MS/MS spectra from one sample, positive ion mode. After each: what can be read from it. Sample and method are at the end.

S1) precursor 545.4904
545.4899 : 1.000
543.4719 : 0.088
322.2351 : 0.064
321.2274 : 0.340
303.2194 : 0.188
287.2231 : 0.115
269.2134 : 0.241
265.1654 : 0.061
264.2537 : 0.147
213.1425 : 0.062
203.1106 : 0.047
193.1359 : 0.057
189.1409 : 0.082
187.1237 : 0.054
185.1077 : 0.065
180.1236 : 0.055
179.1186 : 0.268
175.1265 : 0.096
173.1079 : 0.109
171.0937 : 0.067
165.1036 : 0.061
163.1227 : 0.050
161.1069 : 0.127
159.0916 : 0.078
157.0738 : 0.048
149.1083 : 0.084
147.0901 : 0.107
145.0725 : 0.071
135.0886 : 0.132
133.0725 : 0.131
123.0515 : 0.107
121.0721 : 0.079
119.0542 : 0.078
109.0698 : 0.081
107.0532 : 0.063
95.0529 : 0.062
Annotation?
Low-mass fragments fit 163.1227 C10H15N2+, 161.1069 C10H13N2+. RT = 677 s

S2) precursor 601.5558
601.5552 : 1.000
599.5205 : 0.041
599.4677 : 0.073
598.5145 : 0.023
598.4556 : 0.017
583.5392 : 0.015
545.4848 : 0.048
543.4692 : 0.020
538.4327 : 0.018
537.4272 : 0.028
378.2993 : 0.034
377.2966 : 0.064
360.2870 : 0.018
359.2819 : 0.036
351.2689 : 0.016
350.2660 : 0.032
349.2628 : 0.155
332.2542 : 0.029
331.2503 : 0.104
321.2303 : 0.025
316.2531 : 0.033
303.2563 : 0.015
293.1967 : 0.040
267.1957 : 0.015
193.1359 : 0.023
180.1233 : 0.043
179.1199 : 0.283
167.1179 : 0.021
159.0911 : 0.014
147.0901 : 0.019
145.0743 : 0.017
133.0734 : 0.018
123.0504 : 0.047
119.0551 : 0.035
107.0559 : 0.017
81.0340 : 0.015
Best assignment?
Low-mass fragments fit 167.1179 C9H15N2O+, 81.0340 C5H5O+. RT = 640 s

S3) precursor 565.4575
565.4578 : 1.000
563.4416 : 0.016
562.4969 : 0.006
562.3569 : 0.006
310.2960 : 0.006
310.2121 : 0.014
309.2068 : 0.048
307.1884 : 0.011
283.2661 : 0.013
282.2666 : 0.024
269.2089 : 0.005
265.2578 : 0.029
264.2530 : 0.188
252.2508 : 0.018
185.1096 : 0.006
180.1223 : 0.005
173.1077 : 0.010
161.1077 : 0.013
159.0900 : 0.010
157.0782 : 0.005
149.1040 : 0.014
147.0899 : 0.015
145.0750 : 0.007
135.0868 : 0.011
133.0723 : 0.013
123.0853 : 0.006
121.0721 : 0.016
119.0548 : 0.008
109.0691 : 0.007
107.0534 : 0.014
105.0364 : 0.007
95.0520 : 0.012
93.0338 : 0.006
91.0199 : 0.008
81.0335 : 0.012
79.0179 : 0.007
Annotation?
Low-mass fragments fit 161.1077 C10H13N2+, 81.0335 C5H5O+. RT = 678 s

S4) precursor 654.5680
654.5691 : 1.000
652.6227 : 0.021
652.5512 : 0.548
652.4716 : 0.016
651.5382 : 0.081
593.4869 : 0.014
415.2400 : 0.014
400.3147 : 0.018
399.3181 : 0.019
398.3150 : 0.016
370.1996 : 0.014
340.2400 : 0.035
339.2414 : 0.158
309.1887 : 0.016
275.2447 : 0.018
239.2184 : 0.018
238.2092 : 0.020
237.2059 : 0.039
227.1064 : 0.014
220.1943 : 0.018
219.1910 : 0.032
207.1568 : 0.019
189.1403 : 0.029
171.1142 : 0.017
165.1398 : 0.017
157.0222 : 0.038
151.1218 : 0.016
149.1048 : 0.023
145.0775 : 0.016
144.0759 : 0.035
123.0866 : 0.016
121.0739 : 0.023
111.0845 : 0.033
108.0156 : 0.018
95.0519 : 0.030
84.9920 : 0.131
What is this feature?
Ranked ion formulas (unconfirmed): C39H76NO6+, score 0.54. RT = 707 s

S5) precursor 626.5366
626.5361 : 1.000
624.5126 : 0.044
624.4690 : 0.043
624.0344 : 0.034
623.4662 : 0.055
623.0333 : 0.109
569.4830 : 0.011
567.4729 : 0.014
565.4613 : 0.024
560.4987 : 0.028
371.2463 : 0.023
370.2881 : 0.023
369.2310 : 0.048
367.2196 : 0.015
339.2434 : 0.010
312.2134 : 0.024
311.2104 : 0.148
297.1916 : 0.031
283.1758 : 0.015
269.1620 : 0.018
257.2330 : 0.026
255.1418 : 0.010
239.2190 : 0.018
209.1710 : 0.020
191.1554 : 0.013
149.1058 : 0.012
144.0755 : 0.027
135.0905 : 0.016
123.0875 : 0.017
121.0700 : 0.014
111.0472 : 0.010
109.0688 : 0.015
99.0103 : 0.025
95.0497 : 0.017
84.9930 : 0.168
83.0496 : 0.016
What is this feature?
Low-mass fragments fit 95.0497 C6H7O+, 83.0496 C5H7O+. RT = 638 s

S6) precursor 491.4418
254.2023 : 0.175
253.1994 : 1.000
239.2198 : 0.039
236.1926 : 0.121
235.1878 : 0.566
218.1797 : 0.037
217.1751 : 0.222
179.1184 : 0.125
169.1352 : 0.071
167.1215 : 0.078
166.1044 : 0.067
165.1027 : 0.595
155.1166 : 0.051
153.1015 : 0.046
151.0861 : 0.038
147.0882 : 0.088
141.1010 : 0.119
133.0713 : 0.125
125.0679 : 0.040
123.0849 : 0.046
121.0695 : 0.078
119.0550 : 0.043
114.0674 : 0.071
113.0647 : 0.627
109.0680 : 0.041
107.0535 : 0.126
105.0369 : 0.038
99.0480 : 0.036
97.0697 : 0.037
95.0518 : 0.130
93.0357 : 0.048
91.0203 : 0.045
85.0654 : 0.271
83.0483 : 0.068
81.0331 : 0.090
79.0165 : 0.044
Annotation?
Low-mass fragments fit 165.1027 C9H13N2O+, 81.0331 C5H5O+. RT = 646 s

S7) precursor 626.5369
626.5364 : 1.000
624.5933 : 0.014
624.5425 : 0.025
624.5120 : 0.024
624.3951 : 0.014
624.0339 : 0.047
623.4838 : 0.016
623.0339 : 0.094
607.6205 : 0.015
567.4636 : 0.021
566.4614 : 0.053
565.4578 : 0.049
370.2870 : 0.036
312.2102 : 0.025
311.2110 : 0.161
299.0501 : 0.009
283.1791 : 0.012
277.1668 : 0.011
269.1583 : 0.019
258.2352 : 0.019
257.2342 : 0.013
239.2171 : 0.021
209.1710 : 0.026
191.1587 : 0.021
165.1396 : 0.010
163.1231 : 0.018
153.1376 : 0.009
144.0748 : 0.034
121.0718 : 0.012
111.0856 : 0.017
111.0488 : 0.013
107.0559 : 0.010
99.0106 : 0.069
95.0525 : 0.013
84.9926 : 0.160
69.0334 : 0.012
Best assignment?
Low-mass fragments fit 163.1231 C10H15N2+, 69.0334 C4H5O+. RT = 674 s

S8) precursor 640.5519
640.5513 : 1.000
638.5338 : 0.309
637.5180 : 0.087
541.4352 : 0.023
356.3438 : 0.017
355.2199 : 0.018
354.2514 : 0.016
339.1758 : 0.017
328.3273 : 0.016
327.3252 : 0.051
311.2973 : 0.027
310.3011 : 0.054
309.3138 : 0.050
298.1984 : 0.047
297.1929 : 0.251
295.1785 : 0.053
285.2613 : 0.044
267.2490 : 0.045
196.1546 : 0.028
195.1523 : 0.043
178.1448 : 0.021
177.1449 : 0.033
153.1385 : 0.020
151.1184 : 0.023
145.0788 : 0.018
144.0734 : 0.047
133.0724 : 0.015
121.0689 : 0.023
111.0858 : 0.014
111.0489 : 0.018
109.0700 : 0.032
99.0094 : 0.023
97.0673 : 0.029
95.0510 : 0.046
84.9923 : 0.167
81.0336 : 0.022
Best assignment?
Low-mass fragments fit 153.1385 C9H17N2+, 81.0336 C5H5O+. Ranked ion formulas (unconfirmed): C38H74NO6+, score 0.47. RT = 665 s

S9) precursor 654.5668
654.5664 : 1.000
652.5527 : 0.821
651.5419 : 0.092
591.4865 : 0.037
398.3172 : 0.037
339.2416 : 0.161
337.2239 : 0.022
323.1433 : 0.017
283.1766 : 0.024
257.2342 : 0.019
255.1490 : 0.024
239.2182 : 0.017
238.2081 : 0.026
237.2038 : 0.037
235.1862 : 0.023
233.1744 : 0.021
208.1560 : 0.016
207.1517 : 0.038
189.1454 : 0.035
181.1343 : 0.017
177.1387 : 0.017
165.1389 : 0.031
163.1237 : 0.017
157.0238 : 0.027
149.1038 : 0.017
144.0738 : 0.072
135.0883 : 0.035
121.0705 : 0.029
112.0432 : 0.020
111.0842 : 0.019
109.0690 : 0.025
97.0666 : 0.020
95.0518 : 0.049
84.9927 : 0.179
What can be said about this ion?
Ranked ion formulas (unconfirmed): C39H76NO6+, score 0.20. RT = 705 s

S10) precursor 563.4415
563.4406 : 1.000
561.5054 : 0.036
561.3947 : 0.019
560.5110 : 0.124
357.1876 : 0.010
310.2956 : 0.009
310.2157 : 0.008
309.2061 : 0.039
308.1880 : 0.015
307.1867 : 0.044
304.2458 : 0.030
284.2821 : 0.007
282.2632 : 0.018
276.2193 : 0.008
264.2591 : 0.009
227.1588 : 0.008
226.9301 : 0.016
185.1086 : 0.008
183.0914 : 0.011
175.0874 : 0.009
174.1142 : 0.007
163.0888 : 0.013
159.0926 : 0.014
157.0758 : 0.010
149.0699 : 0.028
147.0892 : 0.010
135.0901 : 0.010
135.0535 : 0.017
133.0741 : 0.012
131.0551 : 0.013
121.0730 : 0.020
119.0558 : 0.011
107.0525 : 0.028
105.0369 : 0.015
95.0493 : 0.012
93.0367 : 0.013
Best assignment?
Low-mass fragments fit 157.0758 C10H9N2+, 95.0493 C6H7O+. RT = 693 s

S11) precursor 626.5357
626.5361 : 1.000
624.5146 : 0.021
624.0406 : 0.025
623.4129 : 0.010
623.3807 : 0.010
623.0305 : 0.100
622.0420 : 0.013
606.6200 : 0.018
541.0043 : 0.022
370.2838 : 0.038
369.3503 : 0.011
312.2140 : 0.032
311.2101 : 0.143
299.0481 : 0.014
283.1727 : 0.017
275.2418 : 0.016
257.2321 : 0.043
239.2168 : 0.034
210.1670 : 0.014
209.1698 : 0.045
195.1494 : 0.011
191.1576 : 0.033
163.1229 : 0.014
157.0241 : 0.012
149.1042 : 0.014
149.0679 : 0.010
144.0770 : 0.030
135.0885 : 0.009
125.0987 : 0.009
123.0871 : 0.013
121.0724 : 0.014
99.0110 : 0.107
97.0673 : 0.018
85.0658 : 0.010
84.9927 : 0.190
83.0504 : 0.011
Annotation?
Low-mass fragments fit 163.1229 C10H15N2+, 144.0770 C5H10N3O2+. RT = 704 s

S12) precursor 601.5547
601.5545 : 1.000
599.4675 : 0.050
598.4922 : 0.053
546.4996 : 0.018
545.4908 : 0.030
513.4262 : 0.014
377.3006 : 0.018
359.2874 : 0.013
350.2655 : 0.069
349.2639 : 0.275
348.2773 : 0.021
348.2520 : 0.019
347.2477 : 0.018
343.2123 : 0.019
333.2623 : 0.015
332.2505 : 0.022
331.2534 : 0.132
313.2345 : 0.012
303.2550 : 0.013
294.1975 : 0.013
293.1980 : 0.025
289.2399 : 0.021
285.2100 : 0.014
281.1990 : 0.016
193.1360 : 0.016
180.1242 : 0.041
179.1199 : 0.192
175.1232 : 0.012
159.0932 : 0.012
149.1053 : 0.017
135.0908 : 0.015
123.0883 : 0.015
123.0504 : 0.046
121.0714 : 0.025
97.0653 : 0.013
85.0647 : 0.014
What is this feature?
Mass differences fit C4H8 to 545.4908. Low-mass fragments fit 85.0647 C5H9O+. RT = 647 s

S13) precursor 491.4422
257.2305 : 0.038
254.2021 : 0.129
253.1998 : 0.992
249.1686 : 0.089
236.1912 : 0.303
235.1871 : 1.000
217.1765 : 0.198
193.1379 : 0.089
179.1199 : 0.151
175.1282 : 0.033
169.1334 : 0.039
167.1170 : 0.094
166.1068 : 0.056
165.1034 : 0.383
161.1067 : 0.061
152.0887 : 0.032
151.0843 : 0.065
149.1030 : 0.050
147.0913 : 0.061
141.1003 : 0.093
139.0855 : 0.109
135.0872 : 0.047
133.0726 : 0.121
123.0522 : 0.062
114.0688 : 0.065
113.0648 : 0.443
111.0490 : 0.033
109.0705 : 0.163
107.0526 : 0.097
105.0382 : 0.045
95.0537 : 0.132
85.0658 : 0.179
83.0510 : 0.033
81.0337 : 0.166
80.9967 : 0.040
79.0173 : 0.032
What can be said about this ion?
Low-mass fragments fit 161.1067 C10H13N2+, 81.0337 C5H5O+. RT = 648 s

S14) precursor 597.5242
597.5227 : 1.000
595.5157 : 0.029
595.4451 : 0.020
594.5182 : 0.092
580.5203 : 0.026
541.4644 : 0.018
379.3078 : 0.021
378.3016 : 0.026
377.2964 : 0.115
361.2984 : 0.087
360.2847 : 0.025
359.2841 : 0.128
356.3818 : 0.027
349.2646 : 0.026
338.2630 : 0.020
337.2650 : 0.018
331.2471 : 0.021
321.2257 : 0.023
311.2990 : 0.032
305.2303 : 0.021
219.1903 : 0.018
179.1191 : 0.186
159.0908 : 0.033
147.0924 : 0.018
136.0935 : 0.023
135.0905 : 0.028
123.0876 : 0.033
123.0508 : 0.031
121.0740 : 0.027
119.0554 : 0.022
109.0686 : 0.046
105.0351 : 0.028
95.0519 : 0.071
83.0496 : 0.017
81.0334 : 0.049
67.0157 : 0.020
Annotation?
Low-mass fragments fit 83.0496 C5H7O+, 81.0334 C5H5O+. RT = 676 s

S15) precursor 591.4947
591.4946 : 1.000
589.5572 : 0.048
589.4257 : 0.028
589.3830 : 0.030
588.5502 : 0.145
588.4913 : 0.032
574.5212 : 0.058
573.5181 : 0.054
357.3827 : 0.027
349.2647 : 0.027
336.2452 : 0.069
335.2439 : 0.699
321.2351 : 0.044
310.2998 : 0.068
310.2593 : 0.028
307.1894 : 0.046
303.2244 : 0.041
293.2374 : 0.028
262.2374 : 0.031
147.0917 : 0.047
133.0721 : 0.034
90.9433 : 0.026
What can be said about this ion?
Ranked ion formulas (unconfirmed): C32H67N2O7+, score 0.10. RT = 715 s

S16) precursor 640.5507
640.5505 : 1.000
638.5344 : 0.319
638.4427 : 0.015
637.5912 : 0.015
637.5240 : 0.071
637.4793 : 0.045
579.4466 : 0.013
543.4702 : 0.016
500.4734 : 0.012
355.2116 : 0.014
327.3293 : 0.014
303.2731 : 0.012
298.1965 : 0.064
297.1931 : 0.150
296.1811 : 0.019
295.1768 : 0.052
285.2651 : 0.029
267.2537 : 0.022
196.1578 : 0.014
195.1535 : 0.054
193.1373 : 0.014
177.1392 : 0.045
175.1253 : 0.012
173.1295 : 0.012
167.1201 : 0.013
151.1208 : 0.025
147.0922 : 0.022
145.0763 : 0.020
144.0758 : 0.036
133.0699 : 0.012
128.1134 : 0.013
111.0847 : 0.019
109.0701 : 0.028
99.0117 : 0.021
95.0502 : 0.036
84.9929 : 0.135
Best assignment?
Unknown. RT = 660 s

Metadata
Organism or sample type: Sarcophyton glaucum
Mass spectrometer: maXis
Run details: method: C18 reverse phase, ESI positive, maXis; extract: dichloromethane-methanol (1:1); material: soft coral tissue, dried; latitude and longitude as deposited: 7.08 N, 134.26 E; genotype: clade D
Project: Sarcophyton coral samples from Palau
MassIVE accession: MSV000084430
